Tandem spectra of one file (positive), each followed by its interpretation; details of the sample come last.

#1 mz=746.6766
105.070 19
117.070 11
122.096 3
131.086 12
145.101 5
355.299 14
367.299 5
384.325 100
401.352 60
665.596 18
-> By mass alone: 145.101 C11H13+, 131.086 C10H11+, 117.070 C9H9+, 105.070 C8H9+. Tentative formulas, best first: C46H88N3O4+ 0.19. Eluted at 16.1 min.

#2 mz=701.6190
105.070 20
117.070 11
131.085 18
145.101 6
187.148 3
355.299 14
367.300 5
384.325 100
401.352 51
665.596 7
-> [M+H]+ of C44H80N2O4; a weak lead is CCCCCCC(O)CCCCCCCCCCC(=O)NCc1cccc(CNC(=O)CCCCCCCCCCC(O)CCCCCC)c1 or something close to it. Eluted at 16.1 min.
Possible structures for C44H80N2O4 [M+H]+ (probability): CCCCCCC(O)CCCCCCCCCCC(=O)NCc1cccc(CNC(=O)CCCCCCCCCCC(O)CCCCCC)c1: 54% | something else: 46%
Peaks: m/z 665.596 C44H77N2O2+ loss of 2 H2O | m/z 401.352 C26H45N2O+ | m/z 384.325 C26H42NO+ | m/z 367.300 C26H39O+ | m/z 355.299 C25H39O+ | m/z 145.101 C11H13+ | m/z 131.085 C10H11+ | m/z 117.070 C9H9+ | m/z 105.070 C8H9+

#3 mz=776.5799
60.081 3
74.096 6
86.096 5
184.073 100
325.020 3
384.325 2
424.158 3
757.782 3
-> Probably PC 34:1;O, C42H82NO9P, as [M+H]+. Eluted at 16.1 min.
Peaks: m/z 184.073 C5H15NO4P+ | m/z 86.096 C5H12N+ | m/z 74.096 C4H12N+

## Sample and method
Source: Homo sapiens
MS platform: Thermo Q Exactive Orbitrap
Treatment: 13C3 serine tracer
Time: 24 hours
Material: lung cancer cells
Strain: A549
Genotype: wild type
Method: reversed phase C30, positive mode
Dataset: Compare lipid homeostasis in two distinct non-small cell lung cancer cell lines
